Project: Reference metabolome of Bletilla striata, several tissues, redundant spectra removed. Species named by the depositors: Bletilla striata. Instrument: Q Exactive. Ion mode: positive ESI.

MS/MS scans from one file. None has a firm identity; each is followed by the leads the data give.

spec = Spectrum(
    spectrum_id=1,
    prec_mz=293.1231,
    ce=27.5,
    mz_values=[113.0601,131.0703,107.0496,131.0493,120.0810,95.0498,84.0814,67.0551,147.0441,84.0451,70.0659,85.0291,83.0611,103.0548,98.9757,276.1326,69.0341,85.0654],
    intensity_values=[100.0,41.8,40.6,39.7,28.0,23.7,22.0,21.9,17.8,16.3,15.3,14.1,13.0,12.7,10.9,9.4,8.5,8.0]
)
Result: Mass differences fit C6H10O5 to 131.0703, C6H12O6 to 113.0601. Fragments with one fitting formula: 131.0703 C6H11O3+, 120.0810 C8H10N+, 113.0601 C6H9O2+, 103.0548 C8H7+, 95.0498 C6H7O+, 85.0654 C5H9O+, 85.0291 C4H5O2+, 84.0814 C5H10N+, 84.0451 C4H6NO+, 83.0611 C4H7N2+, 70.0659 C4H8N+, 69.0341 C4H5O+. Often a marker: 120.0810 (phenylalanine immonium), 84.0814 (lysine or pipecolate immonium), 84.0451 (glutamate or glutamine fragment); isomers are possible.

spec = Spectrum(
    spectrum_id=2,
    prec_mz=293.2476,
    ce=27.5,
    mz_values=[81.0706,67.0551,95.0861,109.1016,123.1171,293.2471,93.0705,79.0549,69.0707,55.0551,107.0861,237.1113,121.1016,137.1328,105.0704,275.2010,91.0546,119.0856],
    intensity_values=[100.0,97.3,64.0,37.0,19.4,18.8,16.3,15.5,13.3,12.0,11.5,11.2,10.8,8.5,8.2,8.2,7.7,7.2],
    assignment=["C6H9+","C5H7+","C7H11+","C8H13+","C9H15+","C19H33O2+ (precursor)","C7H9+","C6H7+","C5H9+","C4H7+","C8H11+","","C9H13+","C10H17+","C8H9+","","C7H7+","C9H11+"]
)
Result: A weak lead: FA 18:3 methyl ester, C19H32O2, [M+H]+.

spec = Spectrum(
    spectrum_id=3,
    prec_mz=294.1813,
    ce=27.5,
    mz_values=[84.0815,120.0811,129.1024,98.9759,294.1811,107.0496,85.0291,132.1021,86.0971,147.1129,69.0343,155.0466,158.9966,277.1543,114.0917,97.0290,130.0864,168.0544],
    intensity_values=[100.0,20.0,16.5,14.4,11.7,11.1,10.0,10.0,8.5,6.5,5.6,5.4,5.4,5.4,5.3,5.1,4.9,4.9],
    assignment=["C5H10N+","C8H10N+","C6H13N2O+","","C15H24N3O3+ (precursor)","C7H7O+","C4H5O2+","C6H14NO2+","C5H12N+","C6H15N2O2+","C4H5O+","C6H7N2O3+","","","C6H12NO+","C5H5O2+","C6H12NO2+",""]
)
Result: Likely Lysylphenylalanine, NCCCCC(N)C(=O)NC(Cc1ccccc1)C(=O)O or a close isomer (C15H23N3O3, [M+H]+). Likely class: Carboxylic acids and derivatives.
Structure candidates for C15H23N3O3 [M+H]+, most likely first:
- Lysylphenylalanine, NCCCCC(N)C(=O)NC(Cc1ccccc1)C(=O)O: 0.79
- not listed: 0.21
